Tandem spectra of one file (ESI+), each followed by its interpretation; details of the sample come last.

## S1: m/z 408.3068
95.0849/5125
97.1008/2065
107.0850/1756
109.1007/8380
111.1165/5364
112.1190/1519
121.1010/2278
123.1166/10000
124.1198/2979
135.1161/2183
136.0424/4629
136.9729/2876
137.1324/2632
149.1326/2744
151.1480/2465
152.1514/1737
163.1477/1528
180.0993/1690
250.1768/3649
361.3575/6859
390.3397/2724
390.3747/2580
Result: Fragments with one fitting formula: 163.1477 C12H19+, 151.1480 C11H19+, 149.1326 C11H17+, 137.1324 C10H17+, 135.1161 C10H15+, 123.1166 C9H15+, 121.1010 C9H13+, 111.1165 C8H15+, 109.1007 C8H13+, 107.0850 C8H11+, 97.1008 C7H13+, 95.0849 C7H11+. RT 1675 s.

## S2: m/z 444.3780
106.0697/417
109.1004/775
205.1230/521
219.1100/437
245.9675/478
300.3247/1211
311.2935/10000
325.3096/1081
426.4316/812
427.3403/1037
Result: Fragments with one fitting formula: 109.1004 C8H13+. RT 1682 s.

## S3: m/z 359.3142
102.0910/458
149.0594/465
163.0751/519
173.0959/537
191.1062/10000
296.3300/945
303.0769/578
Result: Unknown. RT 1683 s.

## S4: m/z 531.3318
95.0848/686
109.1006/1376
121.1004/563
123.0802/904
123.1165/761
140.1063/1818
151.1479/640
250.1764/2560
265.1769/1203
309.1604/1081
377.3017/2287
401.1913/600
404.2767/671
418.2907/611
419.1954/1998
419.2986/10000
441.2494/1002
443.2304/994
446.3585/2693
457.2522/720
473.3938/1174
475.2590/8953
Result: Fragments with one fitting formula: 151.1479 C11H19+, 123.1165 C9H15+, 123.0802 C8H11O+, 121.1004 C9H13+, 109.1006 C8H13+, 95.0848 C7H11+. RT 1712 s.

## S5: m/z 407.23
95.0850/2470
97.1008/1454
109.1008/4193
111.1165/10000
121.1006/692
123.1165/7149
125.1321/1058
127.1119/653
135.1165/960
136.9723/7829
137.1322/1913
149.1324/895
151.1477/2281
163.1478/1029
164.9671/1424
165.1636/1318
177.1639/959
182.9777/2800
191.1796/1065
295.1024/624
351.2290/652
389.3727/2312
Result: Fragments with one fitting formula: 165.1636 C12H21+, 163.1478 C12H19+, 151.1477 C11H19+, 149.1324 C11H17+, 137.1322 C10H17+, 135.1165 C10H15+, 127.1119 C8H15O+, 125.1321 C9H17+, 123.1165 C9H15+, 121.1006 C9H13+, 111.1165 C8H15+, 109.1008 C8H13+, 97.1008 C7H13+, 95.0850 C7H11+. RT 1715 s.

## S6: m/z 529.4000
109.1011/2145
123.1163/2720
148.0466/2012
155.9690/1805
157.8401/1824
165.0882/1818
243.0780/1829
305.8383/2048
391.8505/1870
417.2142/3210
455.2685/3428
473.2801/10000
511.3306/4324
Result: Fragments with one fitting formula: 123.1163 C9H15+, 109.1011 C8H13+. RT 1717 s.

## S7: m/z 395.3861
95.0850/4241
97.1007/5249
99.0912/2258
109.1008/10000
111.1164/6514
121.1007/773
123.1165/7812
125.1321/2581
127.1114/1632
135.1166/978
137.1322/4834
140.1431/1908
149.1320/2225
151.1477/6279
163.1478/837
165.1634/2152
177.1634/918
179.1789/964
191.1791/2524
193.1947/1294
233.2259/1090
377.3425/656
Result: Fragments with one fitting formula: 165.1634 C12H21+, 163.1478 C12H19+, 151.1477 C11H19+, 149.1320 C11H17+, 140.1431 C9H18N+, 137.1322 C10H17+, 135.1166 C10H15+, 127.1114 C8H15O+, 125.1321 C9H17+, 123.1165 C9H15+, 121.1007 C9H13+, 111.1164 C8H15+, 109.1008 C8H13+, 99.0912 C5H11N2+, 97.1007 C7H13+, 95.0850 C7H11+. RT 1720 s.

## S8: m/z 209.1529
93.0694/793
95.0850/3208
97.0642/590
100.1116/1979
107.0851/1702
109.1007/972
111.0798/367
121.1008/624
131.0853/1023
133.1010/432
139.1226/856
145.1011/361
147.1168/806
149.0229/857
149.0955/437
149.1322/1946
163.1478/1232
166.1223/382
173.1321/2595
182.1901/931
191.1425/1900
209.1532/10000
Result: Fragments with one fitting formula: 166.1223 C10H16NO+, 163.1478 C12H19+, 149.1322 C11H17+, 147.1168 C11H15+, 139.1226 C8H15N2+, 133.1010 C10H13+, 121.1008 C9H13+, 109.1007 C8H13+, 107.0851 C8H11+, 100.1116 C6H14N+, 95.0850 C7H11+, 93.0694 C7H9+. RT 1723 s.

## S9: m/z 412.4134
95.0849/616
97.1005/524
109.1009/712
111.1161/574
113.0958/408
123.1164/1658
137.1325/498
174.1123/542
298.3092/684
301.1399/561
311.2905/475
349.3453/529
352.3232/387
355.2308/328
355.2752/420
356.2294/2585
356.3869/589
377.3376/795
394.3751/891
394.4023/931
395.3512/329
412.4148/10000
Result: Fragments with one fitting formula: 174.1123 C8H16NO3+, 137.1325 C10H17+, 123.1164 C9H15+, 111.1161 C8H15+, 109.1009 C8H13+, 97.1005 C7H13+, 95.0849 C7H11+. RT 1735 s.

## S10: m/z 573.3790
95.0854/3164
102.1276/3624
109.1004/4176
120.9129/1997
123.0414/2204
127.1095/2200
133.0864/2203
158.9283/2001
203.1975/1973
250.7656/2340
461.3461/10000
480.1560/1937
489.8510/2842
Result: Fragments with one fitting formula: 133.0864 C6H13O3+, 109.1004 C8H13+, 102.1276 C6H16N+, 95.0854 C7H11+. Possible markers: 133.0864 (polyethylene glycol unit). RT 1739 s.

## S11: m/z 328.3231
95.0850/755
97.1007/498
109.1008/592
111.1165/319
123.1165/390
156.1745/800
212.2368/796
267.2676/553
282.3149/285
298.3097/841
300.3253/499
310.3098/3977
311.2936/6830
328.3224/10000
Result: Fragments with one fitting formula: 123.1165 C9H15+, 109.1008 C8H13+, 97.1007 C7H13+, 95.0850 C7H11+. RT 1741 s.

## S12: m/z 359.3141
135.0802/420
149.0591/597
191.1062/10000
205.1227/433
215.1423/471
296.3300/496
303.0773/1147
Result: Unknown. RT 1751 s.

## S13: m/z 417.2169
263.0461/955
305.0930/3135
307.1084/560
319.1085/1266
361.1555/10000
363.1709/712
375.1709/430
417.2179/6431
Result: Unassigned. RT 1761 s.

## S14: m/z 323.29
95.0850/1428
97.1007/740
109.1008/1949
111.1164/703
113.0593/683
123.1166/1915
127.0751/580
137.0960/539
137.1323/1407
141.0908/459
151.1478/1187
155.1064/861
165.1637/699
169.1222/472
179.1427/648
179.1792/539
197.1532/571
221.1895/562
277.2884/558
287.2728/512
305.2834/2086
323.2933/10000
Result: Fragments with one fitting formula: 123.1166 C9H15+, 111.1164 C8H15+, 109.1008 C8H13+, 97.1007 C7H13+, 95.0850 C7H11+. RT 1764 s.

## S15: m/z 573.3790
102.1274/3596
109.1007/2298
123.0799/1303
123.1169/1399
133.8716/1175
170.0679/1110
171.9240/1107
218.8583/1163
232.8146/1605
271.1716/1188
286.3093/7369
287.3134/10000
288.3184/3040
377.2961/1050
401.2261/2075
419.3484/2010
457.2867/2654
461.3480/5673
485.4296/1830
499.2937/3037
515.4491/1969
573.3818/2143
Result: Fragments with one fitting formula: 123.1169 C9H15+, 109.1007 C8H13+, 102.1274 C6H16N+. RT 1801 s.

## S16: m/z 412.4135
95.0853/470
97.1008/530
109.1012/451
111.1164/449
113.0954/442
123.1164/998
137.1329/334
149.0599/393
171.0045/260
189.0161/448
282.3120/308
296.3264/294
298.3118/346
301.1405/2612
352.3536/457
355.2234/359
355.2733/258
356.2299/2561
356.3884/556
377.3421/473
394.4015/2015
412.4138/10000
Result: Fragments with one fitting formula: 137.1329 C10H17+, 123.1164 C9H15+, 111.1164 C8H15+, 109.1012 C8H13+, 97.1008 C7H13+, 95.0853 C7H11+. RT 1804 s.

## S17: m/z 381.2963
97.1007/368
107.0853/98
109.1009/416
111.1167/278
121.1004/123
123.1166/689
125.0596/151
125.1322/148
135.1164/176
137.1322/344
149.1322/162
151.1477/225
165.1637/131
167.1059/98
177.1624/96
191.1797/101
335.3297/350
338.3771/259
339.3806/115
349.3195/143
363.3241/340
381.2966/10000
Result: Fragments with one fitting formula: 165.1637 C12H21+, 151.1477 C11H19+, 149.1322 C11H17+, 137.1322 C10H17+, 135.1164 C10H15+, 125.1322 C9H17+, 125.0596 C7H9O2+, 123.1166 C9H15+, 121.1004 C9H13+, 111.1167 C8H15+, 109.1009 C8H13+, 107.0853 C8H11+, 97.1007 C7H13+. RT 1809 s.

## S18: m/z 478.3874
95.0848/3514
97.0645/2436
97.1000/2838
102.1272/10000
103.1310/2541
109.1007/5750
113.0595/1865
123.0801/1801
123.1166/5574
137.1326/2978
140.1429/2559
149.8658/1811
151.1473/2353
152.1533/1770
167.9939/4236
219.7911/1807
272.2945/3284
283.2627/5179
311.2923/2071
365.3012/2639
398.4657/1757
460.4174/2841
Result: Fragments with one fitting formula: 151.1473 C11H19+, 140.1429 C9H18N+, 137.1326 C10H17+, 123.1166 C9H15+, 113.0595 C6H9O2+, 109.1007 C8H13+, 102.1272 C6H16N+, 97.1000 C7H13+, 95.0848 C7H11+. RT 1817 s.

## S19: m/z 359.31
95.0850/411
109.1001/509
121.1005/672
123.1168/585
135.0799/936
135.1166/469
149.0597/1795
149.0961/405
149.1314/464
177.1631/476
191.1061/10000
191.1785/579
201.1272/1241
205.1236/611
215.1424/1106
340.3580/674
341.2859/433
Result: Fragments with one fitting formula: 123.1168 C9H15+, 121.1005 C9H13+, 109.1001 C8H13+. RT 1819 s.

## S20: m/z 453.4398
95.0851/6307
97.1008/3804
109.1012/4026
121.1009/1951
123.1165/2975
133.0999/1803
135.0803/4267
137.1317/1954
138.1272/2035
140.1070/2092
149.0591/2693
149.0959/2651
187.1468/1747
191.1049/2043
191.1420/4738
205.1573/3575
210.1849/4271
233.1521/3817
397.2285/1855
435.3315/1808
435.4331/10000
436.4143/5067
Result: Fragments with one fitting formula: 149.0959 C10H13O+, 140.1070 C8H14NO+, 138.1272 C9H16N+, 137.1317 C10H17+, 135.0803 C9H11O+, 123.1165 C9H15+, 121.1009 C9H13+, 109.1012 C8H13+, 97.1008 C7H13+, 95.0851 C7H11+. RT 1830 s.

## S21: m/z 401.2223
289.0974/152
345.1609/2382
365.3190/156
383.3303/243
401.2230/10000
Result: Unassigned. RT 1837 s.

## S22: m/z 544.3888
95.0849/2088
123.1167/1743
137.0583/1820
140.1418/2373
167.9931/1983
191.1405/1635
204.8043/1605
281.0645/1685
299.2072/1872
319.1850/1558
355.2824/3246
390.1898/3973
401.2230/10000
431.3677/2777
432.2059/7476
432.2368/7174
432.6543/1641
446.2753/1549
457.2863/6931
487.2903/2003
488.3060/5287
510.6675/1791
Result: Fragments with one fitting formula: 123.1167 C9H15+, 95.0849 C7H11+. RT 1841 s.

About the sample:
Source: Homo sapiens
Acquired on: LTQ Orbitrap Velos
Method: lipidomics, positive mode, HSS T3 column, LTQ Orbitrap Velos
Time: 24 h
Material: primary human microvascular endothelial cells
Extract: MPLEx chloroform phase (lipids)
Treatment: mock infection
Title: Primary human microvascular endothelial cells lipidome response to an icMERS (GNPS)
Tags: omics, lipidomics, MERS-CoV
